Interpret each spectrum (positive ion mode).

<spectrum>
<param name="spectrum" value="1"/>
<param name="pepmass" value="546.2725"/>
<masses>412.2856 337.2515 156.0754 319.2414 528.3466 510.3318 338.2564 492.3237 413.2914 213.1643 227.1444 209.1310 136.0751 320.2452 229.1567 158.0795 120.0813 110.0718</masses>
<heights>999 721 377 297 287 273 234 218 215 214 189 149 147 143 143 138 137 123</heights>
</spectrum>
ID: C26H44NO9S+; most likely C26H43NO9S as [M+H]+. No structure assigned. Class: Steroids and steroid derivatives. A better scan would help confirm this. Confidence 0.91. Elutes at 4.3 min.
Assigned peaks: 136.0751: C8H10NO+; 209.1310: C16H17+; 213.1643: C16H21+; 319.2414: C24H31+; 337.2515: C24H33O+; 412.2856: C23H42NO3S+
Candidates for C26H43NO9S [M+H]+, with the chance of each: CC(CCC(=O)NCC(=O)O)C1CCC2C3C(O)CC4CC(OS(=O)(=O)O)CCC4(C)C3CC(O)C12C (0.13); CC(CCC(=O)NCC(=O)O)C1CCC2C3C(OS(=O)(=O)O)CC4CC(O)CCC4(C)C3CC(O)C12C (0.06); none of these (0.81)

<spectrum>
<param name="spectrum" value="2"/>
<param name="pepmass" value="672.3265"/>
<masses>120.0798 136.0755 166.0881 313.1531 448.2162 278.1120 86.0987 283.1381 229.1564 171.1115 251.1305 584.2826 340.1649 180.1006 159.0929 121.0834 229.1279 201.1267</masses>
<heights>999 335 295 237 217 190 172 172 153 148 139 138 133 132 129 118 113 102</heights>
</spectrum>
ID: Small ions: 136.0755 C8H10NO+. Possible markers: 136.0755 (tyrosine immonium). Elutes at 4.3 min.

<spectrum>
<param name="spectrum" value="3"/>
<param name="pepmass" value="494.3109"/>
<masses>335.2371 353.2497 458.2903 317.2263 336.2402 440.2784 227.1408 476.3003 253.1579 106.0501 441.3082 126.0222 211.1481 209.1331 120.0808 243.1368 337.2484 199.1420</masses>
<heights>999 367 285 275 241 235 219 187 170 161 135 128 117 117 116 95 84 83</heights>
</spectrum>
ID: Ion formula probably C27H44NO7+. A better scan would help confirm this. Confidence 0.86. Elutes at 4.3 min.
Assigned peaks: 211.1481: C16H19+; 243.1368: C16H19O2+; 253.1579: C18H21O+; 317.2263: C24H29+; 335.2371: C24H31O+; 440.2784: C27H38NO4+; 441.3082: C24H43NO6+•; 458.2903: C27H40NO5+; 476.3003: C27H42NO6+

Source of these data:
Source: Mus musculus
Mass spectrometer: impact
Study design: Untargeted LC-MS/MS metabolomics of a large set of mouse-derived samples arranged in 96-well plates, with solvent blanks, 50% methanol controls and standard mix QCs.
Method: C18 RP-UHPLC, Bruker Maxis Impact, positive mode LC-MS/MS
